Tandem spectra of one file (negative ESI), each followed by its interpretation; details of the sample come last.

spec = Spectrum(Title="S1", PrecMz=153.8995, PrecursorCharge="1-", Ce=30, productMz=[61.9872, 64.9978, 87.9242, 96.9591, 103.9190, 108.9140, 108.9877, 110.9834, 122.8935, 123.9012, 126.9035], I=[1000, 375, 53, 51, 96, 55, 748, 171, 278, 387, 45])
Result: Likely inorganic or metal-containing ion. (p = 0.80). Elutes at 1039 s.

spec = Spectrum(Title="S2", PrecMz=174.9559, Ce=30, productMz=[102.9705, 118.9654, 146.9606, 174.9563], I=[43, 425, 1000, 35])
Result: Likely inorganic or metal-containing ion. (p = 0.80). Elutes at 1040 s.

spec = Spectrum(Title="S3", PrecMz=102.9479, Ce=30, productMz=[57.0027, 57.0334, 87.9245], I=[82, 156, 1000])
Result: Likely inorganic or metal-containing ion. This scan alone may not settle the call. (p = 0.78). Elutes at 1041 s.

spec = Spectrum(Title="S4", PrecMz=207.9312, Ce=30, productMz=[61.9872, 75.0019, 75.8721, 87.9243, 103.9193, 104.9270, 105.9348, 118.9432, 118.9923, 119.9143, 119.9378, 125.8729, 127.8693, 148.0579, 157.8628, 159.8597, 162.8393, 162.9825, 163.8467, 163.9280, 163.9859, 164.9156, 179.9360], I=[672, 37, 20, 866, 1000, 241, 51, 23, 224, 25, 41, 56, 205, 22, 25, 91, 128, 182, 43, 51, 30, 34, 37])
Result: Likely inorganic or metal-containing ion. (p = 0.80). Elutes at 1040 s.

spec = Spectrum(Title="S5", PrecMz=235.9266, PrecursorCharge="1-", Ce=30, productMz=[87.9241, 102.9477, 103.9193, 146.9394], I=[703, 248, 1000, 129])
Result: Likely inorganic or metal-containing ion. (p = 0.80). Elutes at 1040 s.

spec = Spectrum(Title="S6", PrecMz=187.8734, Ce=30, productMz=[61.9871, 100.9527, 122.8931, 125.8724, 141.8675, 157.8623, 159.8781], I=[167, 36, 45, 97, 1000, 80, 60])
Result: Likely inorganic or metal-containing ion. (p = 0.80) The spectrum may be mixed. Elutes at 1039 s.

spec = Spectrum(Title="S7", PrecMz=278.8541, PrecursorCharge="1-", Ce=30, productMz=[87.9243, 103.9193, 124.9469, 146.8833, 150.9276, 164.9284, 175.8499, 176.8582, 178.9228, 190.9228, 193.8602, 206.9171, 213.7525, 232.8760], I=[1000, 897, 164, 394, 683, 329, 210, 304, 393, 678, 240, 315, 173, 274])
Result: Likely inorganic or metal-containing ion. (p = 0.80). Elutes at 1041 s.

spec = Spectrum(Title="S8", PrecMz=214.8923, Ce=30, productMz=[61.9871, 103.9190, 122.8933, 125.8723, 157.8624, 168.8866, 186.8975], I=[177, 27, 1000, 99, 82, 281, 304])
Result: Likely inorganic or metal-containing ion. (p = 0.80) The spectrum may be mixed. Elutes at 1039 s.

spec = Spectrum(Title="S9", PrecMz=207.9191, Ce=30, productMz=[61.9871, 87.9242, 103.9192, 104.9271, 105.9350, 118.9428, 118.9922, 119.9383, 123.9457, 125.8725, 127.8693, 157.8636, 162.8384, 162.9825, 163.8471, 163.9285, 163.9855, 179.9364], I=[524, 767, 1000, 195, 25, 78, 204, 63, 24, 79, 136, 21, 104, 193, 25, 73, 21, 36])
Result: Likely inorganic or metal-containing ion. (p = 0.80) The spectrum may be mixed. Elutes at 1038 s.

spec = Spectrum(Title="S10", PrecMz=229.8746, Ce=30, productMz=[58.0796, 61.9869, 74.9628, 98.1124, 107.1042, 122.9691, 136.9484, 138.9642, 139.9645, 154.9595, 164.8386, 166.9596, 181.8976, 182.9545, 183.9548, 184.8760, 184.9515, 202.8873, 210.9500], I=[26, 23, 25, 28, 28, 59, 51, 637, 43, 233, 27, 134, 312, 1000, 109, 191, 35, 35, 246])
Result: Likely inorganic or metal-containing ion. (p = 0.80). Elutes at 1039 s.

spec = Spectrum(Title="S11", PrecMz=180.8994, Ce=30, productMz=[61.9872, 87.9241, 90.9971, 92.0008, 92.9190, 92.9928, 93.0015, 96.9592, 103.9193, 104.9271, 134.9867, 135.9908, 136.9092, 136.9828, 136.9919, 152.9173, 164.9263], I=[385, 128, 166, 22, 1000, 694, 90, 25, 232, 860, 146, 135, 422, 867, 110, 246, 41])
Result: Likely inorganic or metal-containing ion. (p = 0.80) The spectrum may be mixed. Elutes at 1040 s.

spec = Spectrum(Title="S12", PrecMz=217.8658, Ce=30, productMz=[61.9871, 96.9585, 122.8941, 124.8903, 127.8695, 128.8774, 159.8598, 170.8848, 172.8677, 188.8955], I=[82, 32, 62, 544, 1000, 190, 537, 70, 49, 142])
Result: Likely inorganic or metal-containing ion. (p = 0.80). Elutes at 1039 s.

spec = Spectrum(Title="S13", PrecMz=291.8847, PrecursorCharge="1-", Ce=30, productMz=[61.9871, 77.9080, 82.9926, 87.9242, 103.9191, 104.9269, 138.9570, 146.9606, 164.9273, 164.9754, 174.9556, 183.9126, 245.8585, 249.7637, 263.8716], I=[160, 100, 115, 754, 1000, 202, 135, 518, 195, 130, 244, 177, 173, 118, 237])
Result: Likely inorganic or metal-containing ion. (p = 0.80). Elutes at 1038 s.

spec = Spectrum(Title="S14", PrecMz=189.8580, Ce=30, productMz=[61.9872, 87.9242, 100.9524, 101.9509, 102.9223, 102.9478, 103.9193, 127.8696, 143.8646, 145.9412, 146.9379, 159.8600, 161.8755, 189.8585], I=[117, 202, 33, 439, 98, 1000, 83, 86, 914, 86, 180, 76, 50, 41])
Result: Likely inorganic or metal-containing ion. (p = 0.80). Elutes at 1038 s.

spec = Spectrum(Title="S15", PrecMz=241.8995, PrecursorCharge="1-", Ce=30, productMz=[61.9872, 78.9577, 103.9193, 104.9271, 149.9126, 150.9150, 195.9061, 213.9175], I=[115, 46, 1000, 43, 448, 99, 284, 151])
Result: Likely inorganic or metal-containing ion. (p = 0.80). Elutes at 1039 s.

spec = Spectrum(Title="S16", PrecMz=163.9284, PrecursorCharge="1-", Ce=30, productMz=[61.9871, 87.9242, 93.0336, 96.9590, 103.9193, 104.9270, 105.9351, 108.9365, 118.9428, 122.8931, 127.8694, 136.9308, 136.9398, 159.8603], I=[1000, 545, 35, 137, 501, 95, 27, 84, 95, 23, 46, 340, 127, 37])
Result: Likely inorganic or metal-containing ion. (p = 0.80). Elutes at 1039 s.

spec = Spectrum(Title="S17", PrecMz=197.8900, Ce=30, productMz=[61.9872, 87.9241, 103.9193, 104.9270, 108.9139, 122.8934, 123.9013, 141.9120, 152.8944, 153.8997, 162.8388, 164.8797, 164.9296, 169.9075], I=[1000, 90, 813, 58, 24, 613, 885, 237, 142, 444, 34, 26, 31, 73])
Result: Likely inorganic or metal-containing ion. (p = 0.80) The spectrum may be mixed. Elutes at 1037 s.

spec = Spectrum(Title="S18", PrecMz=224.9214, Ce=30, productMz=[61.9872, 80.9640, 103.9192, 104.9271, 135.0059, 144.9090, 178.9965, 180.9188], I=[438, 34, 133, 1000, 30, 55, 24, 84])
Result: Likely inorganic or metal-containing ion. (p = 0.80) The spectrum may be mixed. Elutes at 1038 s.

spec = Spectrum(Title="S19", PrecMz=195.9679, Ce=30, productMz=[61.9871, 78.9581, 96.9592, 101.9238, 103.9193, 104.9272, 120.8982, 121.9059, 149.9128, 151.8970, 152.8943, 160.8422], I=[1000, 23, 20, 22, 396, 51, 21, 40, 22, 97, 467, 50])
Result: Likely inorganic or metal-containing ion. (p = 0.80). Elutes at 1040 s.

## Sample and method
Species: Homo sapiens
Mass spectrometer: Thermo Q Exactive Orbitrap
This injection: method: negative mode, reversed phase; time: 24 h; strain: 5637 bladder cancer cell line; material: cultured cells; chromatography: Reversed phase; Acquity UPLC HSS T3 (150 x 2.1mm,1.8um); treatment: Hypoxia plus glucose restriction
Study: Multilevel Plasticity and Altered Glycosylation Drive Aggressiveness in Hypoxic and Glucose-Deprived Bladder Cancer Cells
